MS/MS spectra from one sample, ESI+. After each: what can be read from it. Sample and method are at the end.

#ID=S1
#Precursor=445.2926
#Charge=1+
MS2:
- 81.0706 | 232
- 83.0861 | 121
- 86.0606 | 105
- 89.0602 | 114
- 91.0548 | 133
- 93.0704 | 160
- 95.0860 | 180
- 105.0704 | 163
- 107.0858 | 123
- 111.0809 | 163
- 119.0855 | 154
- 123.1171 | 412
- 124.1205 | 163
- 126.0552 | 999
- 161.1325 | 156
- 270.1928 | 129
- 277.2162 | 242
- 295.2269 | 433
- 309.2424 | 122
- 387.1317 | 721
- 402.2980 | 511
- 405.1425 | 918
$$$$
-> The ion is C22H46KO6+. Another ion of the same compound would help confirm this. Some main peaks are unassigned, so the spectrum may be mixed. RT 13.4 min.

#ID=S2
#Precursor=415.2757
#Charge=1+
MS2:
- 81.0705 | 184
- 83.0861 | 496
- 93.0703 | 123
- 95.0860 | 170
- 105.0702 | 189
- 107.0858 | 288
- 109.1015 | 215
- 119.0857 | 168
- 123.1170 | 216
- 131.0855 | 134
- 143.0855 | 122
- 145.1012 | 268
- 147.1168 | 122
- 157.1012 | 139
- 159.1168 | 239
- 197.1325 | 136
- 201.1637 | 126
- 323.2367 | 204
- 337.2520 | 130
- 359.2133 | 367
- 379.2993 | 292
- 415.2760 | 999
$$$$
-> Precursor loses HCl to 379.2993, C4H8 to 359.2133. Low-mass fragments fit 159.1168 C12H15+, 157.1012 C12H13+, 147.1168 C11H15+, 145.1012 C11H13+, 143.0855 C11H11+, 131.0855 C10H11+, 123.1170 C9H15+, 119.0857 C9H11+, 109.1015 C8H13+, 107.0858 C8H11+, 105.0702 C8H9+, 95.0860 C7H11+, 93.0703 C7H9+, 83.0861 C6H11+, 81.0705 C6H9+. Formula candidates: C27H40ClO+ (96% of fragment height). RT 13.7 min.

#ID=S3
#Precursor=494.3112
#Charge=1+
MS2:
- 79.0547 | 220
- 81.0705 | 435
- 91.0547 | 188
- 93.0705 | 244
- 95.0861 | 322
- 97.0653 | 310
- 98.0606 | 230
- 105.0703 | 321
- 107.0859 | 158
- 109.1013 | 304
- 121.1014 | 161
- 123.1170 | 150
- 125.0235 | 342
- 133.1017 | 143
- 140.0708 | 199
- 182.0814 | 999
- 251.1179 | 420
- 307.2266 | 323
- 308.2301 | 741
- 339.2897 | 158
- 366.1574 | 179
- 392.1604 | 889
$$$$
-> Best ion formula, uncertain: C27H44NO7+. (p = 0.65). RT 14.1 min.
Assigned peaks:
79.0547 C6H7+
81.0705 C6H9+
91.0547 C7H7+
93.0705 C7H9+
95.0861 C7H11+
97.0653 C6H9O+
98.0606 C5H8NO+
105.0703 C8H9+
107.0859 C8H11+
109.1013 C8H13+
121.1014 C9H13+
123.1170 C9H15+
125.0235 C6H5O3+
133.1017 C10H13+
140.0708 C7H10NO2+
182.0814 C9H12NO3+
307.2266 C19H31O3+
339.2897 C21H39O3+

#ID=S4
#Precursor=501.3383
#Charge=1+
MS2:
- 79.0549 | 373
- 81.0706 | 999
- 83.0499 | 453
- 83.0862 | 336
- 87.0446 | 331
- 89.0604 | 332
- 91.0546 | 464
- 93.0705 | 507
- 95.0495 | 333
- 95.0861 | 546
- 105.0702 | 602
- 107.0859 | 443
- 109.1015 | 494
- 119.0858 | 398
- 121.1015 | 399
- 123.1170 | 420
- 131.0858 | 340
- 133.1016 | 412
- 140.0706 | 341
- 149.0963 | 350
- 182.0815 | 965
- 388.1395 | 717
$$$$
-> Low-mass fragments fit 149.0963 C10H13O+, 140.0706 C7H10NO2+, 133.1016 C10H13+, 131.0858 C10H11+, 123.1170 C9H15+, 121.1015 C9H13+, 119.0858 C9H11+, 109.1015 C8H13+, 107.0859 C8H11+, 105.0702 C8H9+, 95.0861 C7H11+, 95.0495 C6H7O+, 91.0546 C7H7+, 87.0446 C4H7O2+. Commonly read as 91.0546 (benzyl or tropylium), though other structures fit. RT 13.5 min.

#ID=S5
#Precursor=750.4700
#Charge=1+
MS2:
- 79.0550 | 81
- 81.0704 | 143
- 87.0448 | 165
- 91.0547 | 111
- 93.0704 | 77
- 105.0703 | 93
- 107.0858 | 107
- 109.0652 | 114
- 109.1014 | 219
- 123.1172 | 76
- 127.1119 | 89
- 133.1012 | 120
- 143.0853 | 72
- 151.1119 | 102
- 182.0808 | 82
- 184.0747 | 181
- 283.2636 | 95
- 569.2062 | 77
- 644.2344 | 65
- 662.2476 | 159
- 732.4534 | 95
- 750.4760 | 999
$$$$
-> Low-mass fragments fit 151.1119 C10H15O+, 143.0853 C11H11+, 133.1012 C10H13+, 127.1119 C8H15O+, 123.1172 C9H15+, 109.1014 C8H13+, 109.0652 C7H9O+, 107.0858 C8H11+, 105.0703 C8H9+, 93.0704 C7H9+, 91.0547 C7H7+, 81.0704 C6H9+. Commonly read as 91.0547 (benzyl or tropylium), though other structures fit. RT 13.7 min.

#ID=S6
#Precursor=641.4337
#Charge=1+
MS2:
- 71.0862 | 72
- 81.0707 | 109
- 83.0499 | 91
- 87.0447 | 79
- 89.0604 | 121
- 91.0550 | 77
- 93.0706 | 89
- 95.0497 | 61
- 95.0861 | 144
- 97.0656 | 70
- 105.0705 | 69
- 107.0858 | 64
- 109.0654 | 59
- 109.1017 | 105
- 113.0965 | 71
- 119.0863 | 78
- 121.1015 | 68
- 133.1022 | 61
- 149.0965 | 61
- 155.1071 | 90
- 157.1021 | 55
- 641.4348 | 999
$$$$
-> Low-mass fragments fit 155.1071 C9H15O2+, 149.0965 C10H13O+, 121.1015 C9H13+, 113.0965 C7H13O+, 109.1017 C8H13+, 109.0654 C7H9O+, 107.0858 C8H11+, 105.0705 C8H9+, 95.0861 C7H11+, 95.0497 C6H7O+. RT 14.2 min.

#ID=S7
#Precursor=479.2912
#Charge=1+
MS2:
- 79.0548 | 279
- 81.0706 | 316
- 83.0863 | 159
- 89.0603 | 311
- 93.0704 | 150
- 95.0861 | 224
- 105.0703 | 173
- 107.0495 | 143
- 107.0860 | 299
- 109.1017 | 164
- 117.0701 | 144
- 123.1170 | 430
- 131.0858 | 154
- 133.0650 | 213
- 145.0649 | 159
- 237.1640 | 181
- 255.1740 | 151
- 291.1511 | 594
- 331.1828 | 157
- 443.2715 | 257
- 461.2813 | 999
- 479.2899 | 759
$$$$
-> Precursor loses H2O to 461.2813, 2 H2O to 443.2715. Low-mass fragments fit 131.0858 C10H11+, 123.1170 C9H15+, 117.0701 C9H9+, 109.1017 C8H13+, 107.0860 C8H11+, 107.0495 C7H7O+, 105.0703 C8H9+, 95.0861 C7H11+, 93.0704 C7H9+, 89.0603 C4H9O2+. Commonly read as 89.0603 (polyethylene glycol unit), though other structures fit. RT 14.0 min.

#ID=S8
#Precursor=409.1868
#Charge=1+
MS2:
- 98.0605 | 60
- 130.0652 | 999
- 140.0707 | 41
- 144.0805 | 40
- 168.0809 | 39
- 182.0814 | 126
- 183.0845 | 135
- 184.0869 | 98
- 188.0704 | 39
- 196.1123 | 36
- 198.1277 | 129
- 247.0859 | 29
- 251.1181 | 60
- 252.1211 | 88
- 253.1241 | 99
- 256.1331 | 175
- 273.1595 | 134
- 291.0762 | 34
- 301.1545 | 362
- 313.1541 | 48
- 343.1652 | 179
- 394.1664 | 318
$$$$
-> Low-mass fragments fit 130.0652 C9H8N+, 98.0605 C5H8NO+. Commonly read as 130.0652 (indole methylene), though other structures fit. RT 13.6 min.

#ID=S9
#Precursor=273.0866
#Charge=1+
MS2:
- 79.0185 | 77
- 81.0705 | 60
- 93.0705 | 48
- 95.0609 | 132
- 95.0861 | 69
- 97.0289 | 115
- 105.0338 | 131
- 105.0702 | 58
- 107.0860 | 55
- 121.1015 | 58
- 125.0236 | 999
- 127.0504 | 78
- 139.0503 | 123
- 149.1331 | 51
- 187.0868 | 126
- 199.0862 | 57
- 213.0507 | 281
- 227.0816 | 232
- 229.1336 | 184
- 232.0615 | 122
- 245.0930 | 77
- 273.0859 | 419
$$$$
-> Precursor loses CH2O2 to 227.0816, C3H2O3 to 187.0868. Formula candidates: C14H13N2O4+ (76% of fragment height). If right, neutral C14H12N2O4, [M+H]+. Under C14H13N2O4+: peaks explained: 245.0930 C13H13N2O3+, 232.0615 C12H10NO4+, 227.0816 C13H11N2O2+, 199.0862 C12H11N2O+, 187.0868 C11H11N2O+, 139.0503 C6H7N2O2+, 127.0504 C5H7N2O2+, 125.0236 C6H5O3+, 105.0702 C8H9+, 105.0338 C7H5O+, 97.0289 C5H5O2+, 95.0609 C5H7N2+, 93.0705 C7H9+, 81.0705 C6H9+, 79.0185 C5H3O+. RT 14.2 min.

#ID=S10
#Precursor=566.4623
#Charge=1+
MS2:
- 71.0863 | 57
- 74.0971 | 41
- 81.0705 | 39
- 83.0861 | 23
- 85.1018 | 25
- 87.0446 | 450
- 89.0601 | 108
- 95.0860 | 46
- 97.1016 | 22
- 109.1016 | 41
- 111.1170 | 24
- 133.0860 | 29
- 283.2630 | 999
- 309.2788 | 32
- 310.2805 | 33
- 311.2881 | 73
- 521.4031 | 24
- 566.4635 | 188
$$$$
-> Best ion formula, uncertain: C30H64NO8+. (p = 0.66). RT 14.5 min.
Assigned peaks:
71.0863 C5H11+
74.0971 C4H12N+
87.0446 C4H7O2+
95.0860 C7H11+
109.1016 C8H13+
283.2630 C18H35O2+
566.4635 precursor

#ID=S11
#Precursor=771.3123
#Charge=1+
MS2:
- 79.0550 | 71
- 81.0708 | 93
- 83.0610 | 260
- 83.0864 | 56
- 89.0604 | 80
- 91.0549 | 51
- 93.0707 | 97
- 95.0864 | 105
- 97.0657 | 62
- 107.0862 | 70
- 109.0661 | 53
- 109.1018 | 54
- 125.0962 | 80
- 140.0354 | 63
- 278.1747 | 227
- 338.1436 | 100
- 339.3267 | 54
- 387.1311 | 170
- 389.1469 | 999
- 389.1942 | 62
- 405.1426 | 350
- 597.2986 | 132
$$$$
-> Low-mass fragments fit 125.0962 C8H13O+, 109.1018 C8H13+, 107.0862 C8H11+, 83.0610 C4H7N2+. RT 14.1 min.

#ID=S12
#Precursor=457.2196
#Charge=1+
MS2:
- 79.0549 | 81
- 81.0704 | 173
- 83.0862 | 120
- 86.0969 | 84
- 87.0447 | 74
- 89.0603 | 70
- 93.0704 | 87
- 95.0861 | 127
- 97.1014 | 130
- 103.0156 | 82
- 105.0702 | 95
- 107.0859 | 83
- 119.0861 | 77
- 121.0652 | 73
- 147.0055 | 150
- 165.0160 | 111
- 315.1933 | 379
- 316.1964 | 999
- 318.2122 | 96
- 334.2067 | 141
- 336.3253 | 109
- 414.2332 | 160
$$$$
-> Likely formula C24H34O7 ([M+Na]+, ion C24H34NaO7+). Some main peaks are unassigned, so the spectrum may be mixed. RT 13.3 min.

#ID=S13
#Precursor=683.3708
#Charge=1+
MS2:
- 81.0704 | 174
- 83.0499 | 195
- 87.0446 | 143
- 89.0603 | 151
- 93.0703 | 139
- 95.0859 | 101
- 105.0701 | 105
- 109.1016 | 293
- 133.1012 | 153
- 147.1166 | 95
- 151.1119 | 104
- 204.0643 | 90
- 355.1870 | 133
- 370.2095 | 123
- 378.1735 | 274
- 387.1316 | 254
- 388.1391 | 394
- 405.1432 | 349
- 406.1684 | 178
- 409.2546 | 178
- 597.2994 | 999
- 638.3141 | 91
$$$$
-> Low-mass fragments fit 151.1119 C10H15O+, 147.1166 C11H15+, 133.1012 C10H13+, 109.1016 C8H13+, 105.0701 C8H9+, 95.0859 C7H11+, 93.0703 C7H9+, 89.0603 C4H9O2+, 87.0446 C4H7O2+, 81.0704 C6H9+. Commonly read as 89.0603 (polyethylene glycol unit), though other structures fit. RT 13.6 min.

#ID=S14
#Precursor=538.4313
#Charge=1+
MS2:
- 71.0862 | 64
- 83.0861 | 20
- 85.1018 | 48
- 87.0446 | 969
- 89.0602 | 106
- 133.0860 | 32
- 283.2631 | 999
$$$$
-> Best ion formula, uncertain: C28H60NO8+. This spectrum alone may not be enough to confirm it. (p = 0.67). RT 14.5 min.
Chance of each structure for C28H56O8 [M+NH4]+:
CCCCCCCCCCCCCCCC(=O)OCCOCCOCCOCCOCCOCCO (0.39)
something else (0.61)
Assigned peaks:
71.0862 C5H11+
85.1018 C6H13+
87.0446 C4H7O2+
283.2631 C18H35O2+

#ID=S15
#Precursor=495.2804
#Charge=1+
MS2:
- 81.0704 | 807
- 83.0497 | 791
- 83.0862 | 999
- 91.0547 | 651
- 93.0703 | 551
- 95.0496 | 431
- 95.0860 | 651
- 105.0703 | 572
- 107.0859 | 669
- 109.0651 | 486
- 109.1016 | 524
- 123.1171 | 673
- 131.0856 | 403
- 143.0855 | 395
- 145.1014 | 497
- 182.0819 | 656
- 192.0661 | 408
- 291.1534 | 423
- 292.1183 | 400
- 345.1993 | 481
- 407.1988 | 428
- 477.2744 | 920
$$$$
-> Low-mass fragments fit 145.1014 C11H13+, 143.0855 C11H11+, 131.0856 C10H11+, 123.1171 C9H15+, 109.1016 C8H13+, 109.0651 C7H9O+, 107.0859 C8H11+, 105.0703 C8H9+, 95.0860 C7H11+, 95.0496 C6H7O+, 93.0703 C7H9+, 91.0547 C7H7+, 83.0497 C5H7O+, 81.0704 C6H9+. Commonly read as 91.0547 (benzyl or tropylium), though other structures fit. RT 13.0 min.

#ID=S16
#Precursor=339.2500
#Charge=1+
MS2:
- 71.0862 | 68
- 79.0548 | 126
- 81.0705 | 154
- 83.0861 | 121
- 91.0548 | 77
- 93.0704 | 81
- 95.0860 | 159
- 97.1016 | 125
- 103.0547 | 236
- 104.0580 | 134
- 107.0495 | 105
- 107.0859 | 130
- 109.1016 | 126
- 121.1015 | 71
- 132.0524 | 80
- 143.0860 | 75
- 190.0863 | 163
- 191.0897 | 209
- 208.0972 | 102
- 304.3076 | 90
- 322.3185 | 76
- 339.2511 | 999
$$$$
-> Low-mass fragments fit 121.1015 C9H13+, 109.1016 C8H13+, 107.0859 C8H11+, 107.0495 C7H7O+, 103.0547 C8H7+, 97.1016 C7H13+, 95.0860 C7H11+, 93.0704 C7H9+, 91.0548 C7H7+, 83.0861 C6H11+, 81.0705 C6H9+, 79.0548 C6H7+. Commonly read as 91.0548 (benzyl or tropylium), though other structures fit. RT 13.9 min.

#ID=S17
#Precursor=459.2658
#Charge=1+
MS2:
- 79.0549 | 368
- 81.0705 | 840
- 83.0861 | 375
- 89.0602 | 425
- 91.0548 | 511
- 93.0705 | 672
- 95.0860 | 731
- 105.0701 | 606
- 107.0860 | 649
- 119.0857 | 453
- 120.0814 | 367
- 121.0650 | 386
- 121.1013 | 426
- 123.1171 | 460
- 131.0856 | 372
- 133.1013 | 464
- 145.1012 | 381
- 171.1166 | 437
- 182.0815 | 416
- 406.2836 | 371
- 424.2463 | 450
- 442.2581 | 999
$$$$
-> Low-mass fragments fit 171.1166 C13H15+, 145.1012 C11H13+, 133.1013 C10H13+, 131.0856 C10H11+, 123.1171 C9H15+, 121.1013 C9H13+, 121.0650 C8H9O+, 120.0814 C8H10N+, 119.0857 C9H11+, 107.0860 C8H11+, 105.0701 C8H9+, 95.0860 C7H11+, 93.0705 C7H9+, 91.0548 C7H7+, 89.0602 C4H9O2+, 83.0861 C6H11+, 81.0705 C6H9+. Commonly read as 120.0814 (phenylalanine immonium), 91.0548 (benzyl or tropylium), 89.0602 (polyethylene glycol unit), though other structures fit. RT 13.0 min.

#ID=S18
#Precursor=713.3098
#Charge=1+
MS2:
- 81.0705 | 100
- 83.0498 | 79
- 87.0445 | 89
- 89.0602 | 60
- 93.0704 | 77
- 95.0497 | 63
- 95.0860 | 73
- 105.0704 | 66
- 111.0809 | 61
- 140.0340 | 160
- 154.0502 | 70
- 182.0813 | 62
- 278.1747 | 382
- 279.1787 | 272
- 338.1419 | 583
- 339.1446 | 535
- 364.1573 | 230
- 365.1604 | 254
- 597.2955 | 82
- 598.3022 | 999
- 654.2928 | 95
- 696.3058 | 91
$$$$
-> Low-mass fragments fit 154.0502 C7H8NO3+, 140.0340 C6H6NO3+, 111.0809 C7H11O+, 105.0704 C8H9+, 95.0860 C7H11+, 95.0497 C6H7O+, 93.0704 C7H9+, 89.0602 C4H9O2+, 87.0445 C4H7O2+, 83.0498 C5H7O+. RT 12.9 min.

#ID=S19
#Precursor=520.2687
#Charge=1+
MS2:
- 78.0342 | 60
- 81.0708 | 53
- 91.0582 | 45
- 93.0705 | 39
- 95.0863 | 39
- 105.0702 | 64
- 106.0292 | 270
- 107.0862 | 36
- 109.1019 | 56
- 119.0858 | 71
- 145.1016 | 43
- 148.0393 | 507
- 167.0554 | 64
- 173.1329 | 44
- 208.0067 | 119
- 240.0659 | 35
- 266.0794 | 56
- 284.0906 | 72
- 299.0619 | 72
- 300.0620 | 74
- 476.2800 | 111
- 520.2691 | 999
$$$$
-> Precursor loses CO2 to 476.2800. Low-mass fragments fit 173.1329 C13H17+, 145.1016 C11H13+, 119.0858 C9H11+, 107.0862 C8H11+, 105.0702 C8H9+, 78.0342 C5H4N+. RT 13.8 min.

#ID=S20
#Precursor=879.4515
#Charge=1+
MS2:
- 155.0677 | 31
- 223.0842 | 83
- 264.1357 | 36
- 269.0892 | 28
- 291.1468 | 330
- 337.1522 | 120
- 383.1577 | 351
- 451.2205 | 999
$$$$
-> Best ion formula, uncertain: C48H64N4NaO10+. (p = 0.51). RT 13.2 min.
Assigned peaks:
223.0842 C12H12N2NaO+
291.1468 C17H20N2NaO+

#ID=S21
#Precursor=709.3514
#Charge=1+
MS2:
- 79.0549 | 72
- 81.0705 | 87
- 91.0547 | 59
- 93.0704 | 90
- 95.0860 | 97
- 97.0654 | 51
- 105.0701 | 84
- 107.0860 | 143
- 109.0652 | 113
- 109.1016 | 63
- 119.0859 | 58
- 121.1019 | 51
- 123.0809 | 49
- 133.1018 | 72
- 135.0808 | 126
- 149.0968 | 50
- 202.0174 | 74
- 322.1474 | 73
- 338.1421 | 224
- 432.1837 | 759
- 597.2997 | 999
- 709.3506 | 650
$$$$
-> Low-mass fragments fit 135.0808 C9H11O+, 133.1018 C10H13+, 119.0859 C9H11+, 109.1016 C8H13+, 109.0652 C7H9O+, 107.0860 C8H11+, 105.0701 C8H9+, 97.0654 C6H9O+, 95.0860 C7H11+, 93.0704 C7H9+, 91.0547 C7H7+. RT 14.2 min.

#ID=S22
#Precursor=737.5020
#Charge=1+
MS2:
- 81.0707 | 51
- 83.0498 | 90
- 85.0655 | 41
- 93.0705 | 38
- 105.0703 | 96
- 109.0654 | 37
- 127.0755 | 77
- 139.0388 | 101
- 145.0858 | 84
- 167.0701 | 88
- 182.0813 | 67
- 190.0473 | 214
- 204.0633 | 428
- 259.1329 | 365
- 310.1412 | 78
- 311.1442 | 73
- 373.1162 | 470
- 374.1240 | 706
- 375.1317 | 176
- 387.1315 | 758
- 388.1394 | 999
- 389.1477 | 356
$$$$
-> The ion is C36H74NaO13+. Another ion of the same compound would help confirm this. RT 13.2 min.

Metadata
Study organism: Streptomyces
Mass spectrometer: Q Exactive
Extract: methanol
Genotype: wild type
Project: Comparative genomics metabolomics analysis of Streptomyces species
